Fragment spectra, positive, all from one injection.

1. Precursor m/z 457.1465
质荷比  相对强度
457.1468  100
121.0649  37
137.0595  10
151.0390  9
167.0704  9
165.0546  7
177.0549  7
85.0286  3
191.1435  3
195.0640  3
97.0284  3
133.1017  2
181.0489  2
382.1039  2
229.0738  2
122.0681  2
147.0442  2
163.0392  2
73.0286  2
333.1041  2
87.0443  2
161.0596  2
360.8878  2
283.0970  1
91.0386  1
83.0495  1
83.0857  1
Ion formula probably C22H26NaO9+. Estimated probability 0.59. Retention 2.9 min.

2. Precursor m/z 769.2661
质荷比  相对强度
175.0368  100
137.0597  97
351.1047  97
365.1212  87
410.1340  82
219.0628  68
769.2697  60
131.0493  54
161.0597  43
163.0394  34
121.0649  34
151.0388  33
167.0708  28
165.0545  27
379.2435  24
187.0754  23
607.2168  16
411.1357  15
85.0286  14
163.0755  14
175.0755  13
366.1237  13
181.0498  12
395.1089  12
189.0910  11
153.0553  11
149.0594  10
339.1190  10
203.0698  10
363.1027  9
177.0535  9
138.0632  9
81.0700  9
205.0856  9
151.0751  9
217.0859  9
Precursor loses C6H10O5 to 607.2168. Likely formula C37H46O16 ([M+Na]+, ion C37H46NaO16+). Another ion of the same compound would help confirm this. Estimated probability 0.72. Retention 3.0 min.

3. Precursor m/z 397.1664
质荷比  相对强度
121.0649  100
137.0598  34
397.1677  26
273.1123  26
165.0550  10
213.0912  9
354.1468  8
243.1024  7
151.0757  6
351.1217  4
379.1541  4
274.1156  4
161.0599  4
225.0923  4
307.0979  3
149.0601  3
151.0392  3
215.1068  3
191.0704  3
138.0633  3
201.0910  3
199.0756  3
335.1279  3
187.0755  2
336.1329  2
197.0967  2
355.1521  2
Ion formula probably C23H25O6+. This scan alone may not settle the call. Estimated probability 0.83. Retention 3.0 min.

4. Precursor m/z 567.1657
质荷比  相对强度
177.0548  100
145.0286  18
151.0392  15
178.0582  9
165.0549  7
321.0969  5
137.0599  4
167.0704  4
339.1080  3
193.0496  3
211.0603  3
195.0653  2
Candidate ion formulas, none certain: C21H31N2O16+ (100% of fragment height). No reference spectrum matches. Retention 3.0 min.

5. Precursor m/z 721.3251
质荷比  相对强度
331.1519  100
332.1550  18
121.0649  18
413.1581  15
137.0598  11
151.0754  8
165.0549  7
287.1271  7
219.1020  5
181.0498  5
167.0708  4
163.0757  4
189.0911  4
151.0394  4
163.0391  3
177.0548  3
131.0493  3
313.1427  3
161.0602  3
No confident formula. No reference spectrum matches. Retention 3.0 min.

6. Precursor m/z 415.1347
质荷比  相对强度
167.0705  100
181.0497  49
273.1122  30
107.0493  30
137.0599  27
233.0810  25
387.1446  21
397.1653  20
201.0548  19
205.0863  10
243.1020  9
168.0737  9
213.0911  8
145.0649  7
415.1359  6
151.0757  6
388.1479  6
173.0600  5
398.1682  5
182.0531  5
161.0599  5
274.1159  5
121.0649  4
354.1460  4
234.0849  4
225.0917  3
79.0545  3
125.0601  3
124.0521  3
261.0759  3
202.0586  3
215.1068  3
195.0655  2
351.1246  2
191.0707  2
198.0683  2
Likely formula C20H24O8 ([M+Na]+, ion C20H24NaO8+). This scan alone may not settle the call. Estimated probability 0.80. Retention 3.0 min.

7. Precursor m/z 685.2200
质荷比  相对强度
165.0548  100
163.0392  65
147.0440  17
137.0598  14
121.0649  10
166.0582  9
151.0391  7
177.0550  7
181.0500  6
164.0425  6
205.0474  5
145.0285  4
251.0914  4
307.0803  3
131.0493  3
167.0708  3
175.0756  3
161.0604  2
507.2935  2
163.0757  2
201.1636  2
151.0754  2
Candidate ion formulas, none certain: C28H37N4O16+ (97% of fragment height). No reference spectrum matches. Retention 3.0 min.

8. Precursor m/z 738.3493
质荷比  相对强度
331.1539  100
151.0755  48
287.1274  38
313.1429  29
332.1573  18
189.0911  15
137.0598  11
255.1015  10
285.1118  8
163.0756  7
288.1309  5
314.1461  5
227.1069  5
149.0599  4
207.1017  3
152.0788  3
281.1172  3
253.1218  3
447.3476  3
Ion formula probably C41H48N5O8+. This scan alone may not settle the call. Estimated probability 0.73. Retention 3.1 min.

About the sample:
Mass spectrometer: Q Exactive
Sample: material: bedding; run type: medium control
Study: ONR RatStudy
MassIVE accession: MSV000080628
